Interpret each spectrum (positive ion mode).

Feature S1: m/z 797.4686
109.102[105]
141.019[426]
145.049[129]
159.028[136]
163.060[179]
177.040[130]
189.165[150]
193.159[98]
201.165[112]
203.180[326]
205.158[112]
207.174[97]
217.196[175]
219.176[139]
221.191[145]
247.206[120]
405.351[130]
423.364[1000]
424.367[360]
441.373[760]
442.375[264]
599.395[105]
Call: Peaks explained: 423.364 C30H47O+, 141.019 C6H5O4+. [M+H]+ of C42H68O14; a weak lead is Soyasaponin III, CC1(C)CC(O)C2(C)CCC3(C)C(=CCC4C5(C)CCC(OC6OC(C(=O)O)C(O)C(O)C6OC6OC(CO)C(O)C(O)C6O)C(C)(CO)C5CCC43C)C2C1 or something close to it. It comes off at 5.9 min.
Candidates for C42H68O14 [M+H]+, with the chance of each: Soyasaponin III, CC1(C)CC(O)C2(C)CCC3(C)C(=CCC4C5(C)CCC(OC6OC(C(=O)O)C(O)C(O)C6OC6OC(CO)C(O)C(O)C6O)C(C)(CO)C5CCC43C)C2C1 (69%); CC1(C)CC2C3=CCC4C5(C)CCC(OC6OC(C(=O)O)C(O)C(O)C6OC6OC(CO)C(O)C(O)C6O)C(C)(CO)C5CCC4(C)C3(C)CCC2(C)CC1O (7%); something else (24%)

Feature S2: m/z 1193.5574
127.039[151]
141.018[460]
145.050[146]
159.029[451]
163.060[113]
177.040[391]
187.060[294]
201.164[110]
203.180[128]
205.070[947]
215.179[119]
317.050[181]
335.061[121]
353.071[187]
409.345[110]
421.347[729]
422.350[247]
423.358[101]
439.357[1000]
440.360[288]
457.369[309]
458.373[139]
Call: Assigned ions: 457.369 C30H49O3+, 421.347 C30H45O+, 177.040 C6H9O6+, 141.018 C6H5O4+. Likely formula C56H88O27 ([M+H]+, ion C56H89O27+). It comes off at 4.6 min.

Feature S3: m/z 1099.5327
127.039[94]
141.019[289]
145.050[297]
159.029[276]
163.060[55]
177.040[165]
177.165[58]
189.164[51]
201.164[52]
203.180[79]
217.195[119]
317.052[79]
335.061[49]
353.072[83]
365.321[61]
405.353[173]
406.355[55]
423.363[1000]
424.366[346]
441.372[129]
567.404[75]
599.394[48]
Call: Assigned ions: 423.363 C30H47O+, 159.029 C6H7O5+, 145.050 C6H9O4+, 141.019 C6H5O4+. Likely formula C54H82O23 ([M+H]+, ion C54H83O23+). It comes off at 6.0 min.
Candidates for C54H82O23 [M+H]+, with the chance of each: AzII, CC1=C(O)C(=O)CC(OC2CC(C)(C)CC3C4=CCC5C6(C)CCC(OC7OC(C(=O)O)C(O)C(O)C7OC7OC(C(=O)O)C(O)C(O)C7OC7OC(CO)C(O)C(O)C7O)C(C)(CO)C6CCC5(C)C4(C)CCC23C)O1 (47%); something else (53%)

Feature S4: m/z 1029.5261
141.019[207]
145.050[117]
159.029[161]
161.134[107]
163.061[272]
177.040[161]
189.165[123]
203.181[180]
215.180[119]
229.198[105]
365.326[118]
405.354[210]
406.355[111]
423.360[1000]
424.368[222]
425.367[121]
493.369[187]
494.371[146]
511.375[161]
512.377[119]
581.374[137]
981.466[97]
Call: Tentative composition C51H81O21+. It comes off at 5.8 min.

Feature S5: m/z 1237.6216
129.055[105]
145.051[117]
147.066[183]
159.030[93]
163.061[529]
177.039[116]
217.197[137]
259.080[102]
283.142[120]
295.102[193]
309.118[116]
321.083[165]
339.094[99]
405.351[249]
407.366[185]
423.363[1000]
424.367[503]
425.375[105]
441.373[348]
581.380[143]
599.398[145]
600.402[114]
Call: Tentative composition C59H97O27+. This ion alone may not settle the call. It comes off at 4.8 min.

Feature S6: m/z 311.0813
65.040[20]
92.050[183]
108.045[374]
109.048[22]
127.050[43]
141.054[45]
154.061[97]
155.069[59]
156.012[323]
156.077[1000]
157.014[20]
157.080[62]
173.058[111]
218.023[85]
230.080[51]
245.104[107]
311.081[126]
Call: Peaks explained: 156.077 C6H10N3O2+, 156.012 C6H6NO2S+, 108.045 C6H6NO+. Likely Sulfadimethoxine, COc1cc(NS(=O)(=O)c2ccc(N)cc2)nc(OC)n1 (C12H14N4O4S, [M+H]+). It comes off at 4.4 min.
Candidates for C12H14N4O4S [M+H]+, with the chance of each: Sulfadimethoxine, COc1cc(NS(=O)(=O)c2ccc(N)cc2)nc(OC)n1 (79%); sulphamoprine, COc1cc(OC)nc(NS(=O)(=O)c2ccc(N)cc2)n1 (9%); Sulfadoxine, COc1ncnc(NS(=O)(=O)c2ccc(N)cc2)c1OC (5%); something else (7%)

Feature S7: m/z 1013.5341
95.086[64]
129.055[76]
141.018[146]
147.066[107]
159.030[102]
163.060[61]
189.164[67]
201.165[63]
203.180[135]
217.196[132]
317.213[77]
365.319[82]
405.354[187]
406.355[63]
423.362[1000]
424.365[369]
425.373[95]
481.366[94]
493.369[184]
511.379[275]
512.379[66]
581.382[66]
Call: By mass alone: 129.055 C6H9O3+, 95.086 C7H11+. It comes off at 5.9 min.

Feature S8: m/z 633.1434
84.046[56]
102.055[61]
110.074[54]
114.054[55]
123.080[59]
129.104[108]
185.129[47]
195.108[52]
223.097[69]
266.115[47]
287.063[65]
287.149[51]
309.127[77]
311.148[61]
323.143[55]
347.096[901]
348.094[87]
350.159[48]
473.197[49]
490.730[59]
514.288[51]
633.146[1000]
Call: By mass alone: 102.055 C4H8NO2+, 84.046 C4H6NO+. It comes off at 3.7 min.

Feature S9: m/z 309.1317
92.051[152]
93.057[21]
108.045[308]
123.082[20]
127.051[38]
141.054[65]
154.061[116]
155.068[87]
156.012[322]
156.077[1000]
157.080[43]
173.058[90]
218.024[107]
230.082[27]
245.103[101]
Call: By mass alone: 156.077 C6H10N3O2+, 108.045 C6H6NO+, 92.051 C6H6N+. It comes off at 4.3 min.

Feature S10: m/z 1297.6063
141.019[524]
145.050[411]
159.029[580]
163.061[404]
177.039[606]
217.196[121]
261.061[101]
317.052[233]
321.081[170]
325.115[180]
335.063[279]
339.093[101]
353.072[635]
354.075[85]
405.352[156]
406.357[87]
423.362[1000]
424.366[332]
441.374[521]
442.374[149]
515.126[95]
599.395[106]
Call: Fragment formulas: 441.374 C30H49O2+, 353.072 C12H17O12+, 159.029 C6H7O5+, 141.019 C6H5O4+. Composition C60H97O30+; not identified further. It comes off at 4.4 min.

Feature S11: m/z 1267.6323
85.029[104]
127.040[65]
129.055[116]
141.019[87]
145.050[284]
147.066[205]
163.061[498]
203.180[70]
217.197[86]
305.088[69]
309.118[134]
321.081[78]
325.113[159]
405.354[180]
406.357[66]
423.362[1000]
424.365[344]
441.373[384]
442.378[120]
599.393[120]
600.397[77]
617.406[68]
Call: Composition C60H99O28+; not identified further. This scan alone may not settle the call. It comes off at 4.5 min.

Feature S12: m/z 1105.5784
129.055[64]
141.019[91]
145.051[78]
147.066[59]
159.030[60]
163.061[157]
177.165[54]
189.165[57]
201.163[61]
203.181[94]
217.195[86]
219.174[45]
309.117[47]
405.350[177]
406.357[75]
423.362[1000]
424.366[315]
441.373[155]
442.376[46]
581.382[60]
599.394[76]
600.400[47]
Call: Composition C54H89O23+; not identified further. This scan alone may not settle the call. It comes off at 4.8 min.

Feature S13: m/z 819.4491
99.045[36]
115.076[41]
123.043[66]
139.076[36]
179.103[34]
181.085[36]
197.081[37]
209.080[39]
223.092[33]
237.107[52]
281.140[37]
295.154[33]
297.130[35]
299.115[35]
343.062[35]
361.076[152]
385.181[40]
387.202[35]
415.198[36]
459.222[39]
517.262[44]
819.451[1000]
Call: Likely formula C42H68O14 ([M+Na]+, ion C42H68NaO14+). This scan alone may not settle the call. It comes off at 5.9 min.
Candidates for C42H68O14 [M+Na]+, with the chance of each: Soyasaponin III, CC1(C)CC(O)C2(C)CCC3(C)C(=CCC4C5(C)CCC(OC6OC(C(=O)O)C(O)C(O)C6OC6OC(CO)C(O)C(O)C6O)C(C)(CO)C5CCC43C)C2C1 (28%); CC1(C)CC2C3=CCC4C5(C)CCC(OC6OC(C(=O)O)C(O)C(O)C6OC6OC(CO)C(O)C(O)C6O)C(C)(CO)C5CCC4(C)C3(C)CCC2(C)CC1O (8%); CC1(C)CCC2(CO)C(O)CC3(C)C(=CCC4C5(C)CCC(OC6OC(C(=O)O)C(O)C(O)C6OC6OC(CO)C(O)C(O)C6O)C(C)(C)C5CCC43C)C2C1 (3%); something else (61%)

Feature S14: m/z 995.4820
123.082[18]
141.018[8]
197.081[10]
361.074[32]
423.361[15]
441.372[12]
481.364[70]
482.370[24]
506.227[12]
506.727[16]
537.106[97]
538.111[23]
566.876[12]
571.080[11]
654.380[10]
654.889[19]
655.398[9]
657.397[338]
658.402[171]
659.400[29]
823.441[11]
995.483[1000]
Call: Composition C48H76NaO20+; not identified further. This scan alone may not settle the call. It comes off at 5.7 min.

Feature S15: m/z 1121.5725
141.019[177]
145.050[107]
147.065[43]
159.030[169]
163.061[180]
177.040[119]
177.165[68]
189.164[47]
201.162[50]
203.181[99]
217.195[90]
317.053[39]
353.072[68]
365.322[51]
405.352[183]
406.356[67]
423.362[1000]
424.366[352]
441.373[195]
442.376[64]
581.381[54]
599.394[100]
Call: Fragment formulas: 405.352 C30H45+, 163.061 C6H11O5+, 141.019 C6H5O4+. Composition C54H89O24+; not identified further. It comes off at 4.8 min.

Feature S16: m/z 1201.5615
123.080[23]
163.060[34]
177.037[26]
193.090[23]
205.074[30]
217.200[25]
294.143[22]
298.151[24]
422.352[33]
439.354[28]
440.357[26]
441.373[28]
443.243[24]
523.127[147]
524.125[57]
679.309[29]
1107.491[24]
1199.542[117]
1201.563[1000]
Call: Composition C56H90NaO26+; not identified further. This ion alone may not settle the call. It comes off at 4.7 min.

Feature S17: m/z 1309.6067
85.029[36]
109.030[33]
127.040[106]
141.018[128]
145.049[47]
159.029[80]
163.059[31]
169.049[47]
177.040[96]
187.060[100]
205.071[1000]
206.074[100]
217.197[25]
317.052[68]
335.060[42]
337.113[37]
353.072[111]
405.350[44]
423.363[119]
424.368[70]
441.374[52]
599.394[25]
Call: Peaks explained: 423.363 C30H47O+, 353.072 C12H17O12+, 205.071 C8H13O6+, 141.018 C6H5O4+. Tentative composition C61H97O30+. It comes off at 5.1 min.

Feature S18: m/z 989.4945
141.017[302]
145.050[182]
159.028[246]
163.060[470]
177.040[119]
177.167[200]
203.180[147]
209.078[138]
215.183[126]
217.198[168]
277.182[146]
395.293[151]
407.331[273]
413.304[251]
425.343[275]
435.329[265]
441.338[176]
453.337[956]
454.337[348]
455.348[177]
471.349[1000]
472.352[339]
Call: Not annotated. It comes off at 5.0 min.

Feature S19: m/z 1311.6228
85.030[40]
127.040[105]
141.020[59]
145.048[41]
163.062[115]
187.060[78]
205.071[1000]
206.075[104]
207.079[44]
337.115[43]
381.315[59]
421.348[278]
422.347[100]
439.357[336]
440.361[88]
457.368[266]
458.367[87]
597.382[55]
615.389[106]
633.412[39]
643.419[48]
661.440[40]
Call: By mass alone: 141.020 C6H5O4+, 127.040 C6H7O3+. It comes off at 4.5 min.

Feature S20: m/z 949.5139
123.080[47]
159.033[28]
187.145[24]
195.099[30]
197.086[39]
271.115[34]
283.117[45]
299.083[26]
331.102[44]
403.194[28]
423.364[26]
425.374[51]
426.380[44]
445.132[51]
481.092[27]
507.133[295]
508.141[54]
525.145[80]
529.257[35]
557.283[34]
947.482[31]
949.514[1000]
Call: Fragment formulas: 525.145 C18H30NaO16+, 331.102 C12H20NaO9+, 283.117 C12H20NaO6+. [M+Na]+ of C48H78O17; probably CC1OC(OC2C(OC3C(OC4CCC5(C)C(CCC6(C)C5CC=C5C7CC(C)(C)CC(O)C7(C)CCC56C)C4(C)C)OC(C(=O)O)C(O)C3O)OC(CO)C(O)C2O)C(O)C(O)C1O or a near isomer. It comes off at 6.0 min.
Candidates for C48H78O17 [M+Na]+, with the chance of each: CC1OC(OC2C(OC3C(OC4CCC5(C)C(CCC6(C)C5CC=C5C7CC(C)(C)CC(O)C7(C)CCC56C)C4(C)C)OC(C(=O)O)C(O)C3O)OC(CO)C(O)C2O)C(O)C(O)C1O (47%); COC(=O)C12CCC(C)(C)CC1C1=CCC3C4(C)CCC(OC5OCC(O)C(O)C5OC5OC(C)C(O)C(OC6OC(CO)C(O)C(O)C6O)C5O)C(C)(CO)C4CCC3(C)C1(C)CC2 (8%); something else (45%)

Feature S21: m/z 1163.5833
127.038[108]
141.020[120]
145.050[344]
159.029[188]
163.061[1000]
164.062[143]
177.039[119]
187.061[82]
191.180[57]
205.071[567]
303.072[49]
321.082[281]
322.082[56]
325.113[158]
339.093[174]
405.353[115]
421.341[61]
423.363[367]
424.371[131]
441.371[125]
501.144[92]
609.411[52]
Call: Fragments: 423.363 C30H47O+, 163.061 C6H11O5+. Likely formula C56H90O25 ([M+H]+, ion C56H91O25+). It comes off at 4.8 min.

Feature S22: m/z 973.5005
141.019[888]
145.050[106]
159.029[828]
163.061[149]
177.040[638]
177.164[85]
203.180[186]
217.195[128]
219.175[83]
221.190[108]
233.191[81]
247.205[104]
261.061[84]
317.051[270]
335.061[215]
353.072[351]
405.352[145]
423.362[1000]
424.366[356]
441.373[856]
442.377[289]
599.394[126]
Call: Not annotated. It comes off at 5.7 min.

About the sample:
Source given for the study: food metagenome
Acquired on: maXis
Study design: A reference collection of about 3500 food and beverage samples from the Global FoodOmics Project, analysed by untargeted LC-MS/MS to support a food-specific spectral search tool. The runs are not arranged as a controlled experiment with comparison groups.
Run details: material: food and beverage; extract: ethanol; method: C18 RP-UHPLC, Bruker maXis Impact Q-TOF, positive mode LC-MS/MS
Data set: Global Foodomics dataset 3500
MassIVE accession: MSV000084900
